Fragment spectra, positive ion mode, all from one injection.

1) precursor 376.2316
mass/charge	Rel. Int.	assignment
68.051	30
75.914	26
85.012	25
97.064	62	C6H9O+
99.043	30
101.059	72	C5H9O2+
109.064	93	C7H9O+
115.074	48	C6H11O2+
123.080	111
127.001	30
139.074	55	C8H11O2+
155.070	70	C8H11O3+
159.064	35
165.090	32
169.085	1000	C9H13O3+
181.098	49
183.100	68	C10H15O3+
197.079	52	C10H13O4+
199.096	29
203.092	31
215.089	31
253.105	65
271.117	49
277.142	59	C16H21O4+
299.146	122	C15H23O6+
313.128	55
313.163	63	C16H25O6+
358.197	62
376.227	392	precursor
Result: Tentative composition C18H34NO7+. This scan alone may not settle the call. Elutes at 227 s.

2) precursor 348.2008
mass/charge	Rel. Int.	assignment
88.075	134
97.064	73	C6H9O+
101.059	54	C5H9O2+
109.064	124	C7H9O+
111.043	61	C6H7O2+
113.059	32
115.075	65	C6H11O2+
123.080	68
125.059	39
127.038	33
127.074	33
129.054	35
139.074	44	C8H11O2+
162.091	54	C10H12NO+
164.106	35
165.091	80	C10H13O2+
167.070	113	C9H11O3+
169.085	1000	C9H13O3+
180.101	63	C10H14NO2+
183.100	54	C10H15O3+
185.080	78	C9H13O4+
197.116	41	C11H17O3+
207.100	49
225.111	140
227.092	82
235.095	31
243.122	49	C12H19O5+
253.107	44	C13H17O5+
270.150	33
285.132	67	C14H21O6+
288.160	50
295.119	37
313.126	87
330.169	37
330.206	117
331.138	33
Result: Likely formula C16H26O7 ([M+NH4]+, ion C16H30NO7+). This scan alone may not settle the call. Elutes at 228 s.

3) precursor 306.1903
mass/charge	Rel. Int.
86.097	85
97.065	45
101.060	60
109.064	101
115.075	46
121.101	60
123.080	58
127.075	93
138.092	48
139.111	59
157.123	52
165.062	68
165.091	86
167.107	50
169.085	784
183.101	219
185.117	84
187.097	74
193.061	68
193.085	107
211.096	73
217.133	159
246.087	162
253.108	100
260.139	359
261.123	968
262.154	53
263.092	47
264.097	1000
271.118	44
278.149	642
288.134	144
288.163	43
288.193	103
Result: Low-mass fragments fit 157.123 C9H17O2+, 121.101 C9H13+, 86.097 C5H12N+. Elutes at 230 s.

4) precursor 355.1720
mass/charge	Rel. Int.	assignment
123.041	28
125.021	106	C4H6NaO3+
163.073	38	C8H12NaO2+
179.104	29
180.075	18
181.083	128	C8H14NaO3+
183.062	220	C7H12NaO4+
193.119	22
209.078	130	C9H14NaO4+
223.094	731	C10H16NaO4+
235.130	18
237.109	31	C11H18NaO4+
249.109	16
253.141	24
267.120	241
279.120	15
295.115	19
295.150	25
325.126	20
337.124	15
337.161	38	C16H26NaO6+
355.171	1000	precursor
Result: Likely formula C16H28O7 ([M+Na]+, ion C16H28NaO7+). Elutes at 233 s.

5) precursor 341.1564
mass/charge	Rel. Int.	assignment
111.005	15
121.062	12
123.041	31
137.057	12
138.065	25
167.068	15
181.083	136	C8H14NaO3+
183.062	215	C7H12NaO4+
193.120	19
197.078	80	C8H14NaO4+
209.078	515	C9H14NaO4+
223.094	30	C10H16NaO4+
235.130	38	C12H20NaO3+
253.106	11
253.141	96
265.104	13
267.120	15
281.135	17
283.115	12
309.129	14
311.110	23	C13H20NaO7+
323.146	40	C15H24NaO6+
341.156	1000	precursor
Result: Likely formula C15H26O7 ([M+Na]+, ion C15H26NaO7+). Elutes at 234 s.

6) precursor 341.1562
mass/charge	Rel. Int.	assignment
111.005	12
121.062	11
123.041	41
137.057	14
138.065	21
155.068	12
165.052	11
167.068	12
169.047	15
177.088	10
181.083	162	C8H14NaO3+
183.062	199	C7H12NaO4+
193.119	19
197.078	40	C8H14NaO4+
209.078	497	C9H14NaO4+
223.093	32	C10H16NaO4+
235.130	31	C12H20NaO3+
253.105	12
253.140	81	C12H22NaO4+
265.104	10
267.120	12
281.135	18
283.115	11
309.130	15
311.109	23	C13H20NaO7+
323.145	41	C15H24NaO6+
341.156	1000	precursor
Result: Likely formula C15H26O7 ([M+Na]+, ion C15H26NaO7+). Elutes at 235 s.

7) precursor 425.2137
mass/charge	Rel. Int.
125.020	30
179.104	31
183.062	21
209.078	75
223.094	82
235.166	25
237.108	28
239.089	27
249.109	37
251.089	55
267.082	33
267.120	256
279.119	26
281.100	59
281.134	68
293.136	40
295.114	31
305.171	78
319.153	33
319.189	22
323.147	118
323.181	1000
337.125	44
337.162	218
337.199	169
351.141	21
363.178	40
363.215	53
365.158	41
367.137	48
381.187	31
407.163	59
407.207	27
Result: Candidate ion formulas, none certain: C20H34NaO8+ (96% of fragment height). Elutes at 237 s.

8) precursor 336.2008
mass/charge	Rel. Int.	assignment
71.049	54	C4H7O+
89.059	92	C4H9O2+
97.064	85	C6H9O+
99.043	115	C5H7O2+
101.059	41	C5H9O2+
113.059	72	C6H9O2+
115.074	43	C6H11O2+
117.054	67	C5H9O3+
121.088	152
122.095	30
123.079	48
125.059	43	C7H9O2+
138.091	350
141.053	88	C7H9O3+
146.095	50
153.089	46
157.085	38
159.065	269	C7H11O4+
160.112	129	C11H14N+
161.119	415	C11H15N+•
162.127	470	C11H16N+
164.106	262	C10H14NO+
166.085	80	C9H12NO2+
169.084	30
178.122	94	C11H16NO+
180.100	47	C10H14NO2+
204.138	1000	C13H18NO+
218.153	493	C14H20NO+
222.148	759	C13H20NO2+
234.116	51
299.138	37
300.193	41
302.172	71
318.089	76
318.171	41
318.205	694
Result: Tentative composition C15H30NO7+. This scan alone may not settle the call. Elutes at 238 s.

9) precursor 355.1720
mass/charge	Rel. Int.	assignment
123.041	43
123.080	11
125.020	43	C4H6NaO3+
137.057	16
163.073	11
179.104	57	C9H16NaO2+
181.083	48	C8H14NaO3+
183.062	107	C7H12NaO4+
191.068	15
193.119	21	C10H18NaO2+
197.078	23	C8H14NaO4+
207.099	27	C10H16NaO3+
209.078	199	C9H14NaO4+
221.115	14
223.093	179	C10H16NaO4+
235.130	13
237.074	10
237.109	18
249.108	25	C12H18NaO4+
251.088	11
251.125	13
253.140	37	C12H22NaO4+
253.176	22	C13H26NaO3+
267.119	469	C12H20NaO5+
281.099	22	C12H18NaO6+
281.134	17
293.171	12
295.114	17
309.130	11
337.124	13
337.161	25	C16H26NaO6+
355.171	1000	precursor
Result: Likely formula C16H28O7 ([M+Na]+, ion C16H28NaO7+). Elutes at 239 s.

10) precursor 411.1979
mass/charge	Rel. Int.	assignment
125.020	10
179.067	9
179.104	24	C9H16NaO2+
209.078	58	C9H14NaO4+
217.156	11
223.093	58	C10H16NaO4+
235.166	15
237.109	23	C11H18NaO4+
249.110	22	C12H18NaO4+
251.088	25	C11H16NaO5+
265.140	11
267.120	239	C12H20NaO5+
281.135	21	C13H22NaO5+
287.161	12
305.171	129
307.150	9
323.147	38
323.182	426	C16H28NaO5+
349.197	12
351.140	9
375.178	11
393.188	57	C19H30NaO7+
411.199	1000	precursor
Result: Likely formula C19H32O8 ([M+Na]+, ion C19H32NaO8+). Elutes at 245 s.

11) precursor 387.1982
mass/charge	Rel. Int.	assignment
95.046	28
123.041	75
125.021	24
138.065	40
165.052	21
181.083	69	C8H14NaO3+
183.062	402	C7H12NaO4+
195.099	156	C9H16NaO3+
197.078	68	C8H14NaO4+
255.120	1000	C11H20NaO5+
255.153	32
327.146	34
328.149	48
387.197	896	precursor
Result: Likely formula C17H32O8 ([M+Na]+, ion C17H32NaO8+). Class: Fatty Acyls. Elutes at 245 s.

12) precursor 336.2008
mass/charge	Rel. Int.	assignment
73.065	90	C4H9O+
85.028	88	C4H5O2+
95.085	170	C7H11+
97.064	715	C6H9O+
99.044	523	C5H7O2+
101.059	1000	C5H9O2+
103.038	116	C4H7O3+
109.064	310	C7H9O+
109.101	91	C8H13+
111.044	311	C6H7O2+
113.060	84	C6H9O2+
115.075	833	C6H11O2+
121.088	110
123.080	461
125.059	200	C7H9O2+
127.075	99	C7H11O2+
129.053	49	C6H9O3+
137.096	108	C9H13O+
138.091	74
139.075	123	C8H11O2+
141.091	131	C8H13O2+
143.070	69	C7H11O3+
145.049	487	C6H9O4+
151.075	50	C9H11O2+
155.106	91	C9H15O2+
157.085	356	C8H13O3+
164.106	115	C10H14NO+
165.090	48	C10H13O2+
169.085	634	C9H13O3+
191.067	63
203.090	163	C9H15O5+
227.127	137	C12H19O4+
248.133	84
251.127	50	C14H19O4+
278.143	46
318.207	130
Result: Likely formula C15H26O7 ([M+NH4]+, ion C15H30NO7+). Elutes at 246 s.

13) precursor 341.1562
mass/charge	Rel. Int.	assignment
111.005	16
123.041	34
137.057	33	C6H10NaO2+
138.065	31
155.068	22
181.083	193	C8H14NaO3+
183.062	323	C7H12NaO4+
193.120	22
209.078	791	C9H14NaO4+
223.093	26
227.088	17
235.130	30
253.140	17
283.115	16
309.129	19
311.109	42	C13H20NaO7+
323.145	32	C15H24NaO6+
341.156	1000	precursor
Result: Likely formula C15H26O7 ([M+Na]+, ion C15H26NaO7+). Elutes at 248 s.

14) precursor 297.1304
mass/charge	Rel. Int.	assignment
109.064	18	C7H9O+
111.043	23	C6H7O2+
111.080	19	C7H11O+
121.061	19	C6H10NaO+
123.041	152
123.080	33
125.020	88	C4H6NaO3+
137.057	62	C6H10NaO2+
137.095	17
139.074	20	C8H11O2+
151.075	19	C9H11O2+
153.054	24	C8H9O3+
153.090	19	C9H13O2+
165.052	101	C7H10NaO3+
179.068	16
181.084	17
183.062	444	C7H12NaO4+
191.106	28	C12H15O2+
193.084	27	C9H14NaO3+
195.100	18
197.079	21
209.078	71	C9H14NaO4+
209.116	54	C12H17O3+
211.057	27	C8H12NaO5+
219.102	24	C13H15O3+
221.115	19
223.094	30	C10H16NaO4+
233.116	40
235.129	16
237.111	37
239.089	28
251.126	34	C12H20NaO4+
261.112	27
265.104	29	C12H18NaO5+
279.121	49	C13H20NaO5+
297.130	1000	precursor
Result: Likely formula C13H22O6 ([M+Na]+, ion C13H22NaO6+). Elutes at 249 s.

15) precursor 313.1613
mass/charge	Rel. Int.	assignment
109.949	10
123.042	38
137.058	17
138.065	29
159.799	12
169.062	10
170.056	9
181.083	448	C8H14NaO3+
183.062	169	C7H12NaO4+
184.104	11
195.005	10
195.099	74	C9H16NaO3+
227.095	11
255.120	116	C11H20NaO5+
259.059	10
283.113	12
307.945	11
313.160	1000	precursor
Result: Likely formula C14H26O6 ([M+Na]+, ion C14H26NaO6+). Elutes at 249 s.

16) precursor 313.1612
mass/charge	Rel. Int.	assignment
95.047	18	C4H8NaO+
123.041	48
137.057	14
138.065	30
170.055	14
181.083	438	C8H14NaO3+
183.062	176	C7H12NaO4+
190.089	11
195.099	81	C9H16NaO3+
255.120	145	C11H20NaO5+
281.136	13
283.115	12
304.141	11
313.161	1000	precursor
Result: Likely formula C14H26O6 ([M+Na]+, ion C14H26NaO6+). Elutes at 250 s.

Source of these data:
Acquired on: LTQ Orbitrap Elite
Run type: standard
Material: sea spray aerosol on filter
Dataset: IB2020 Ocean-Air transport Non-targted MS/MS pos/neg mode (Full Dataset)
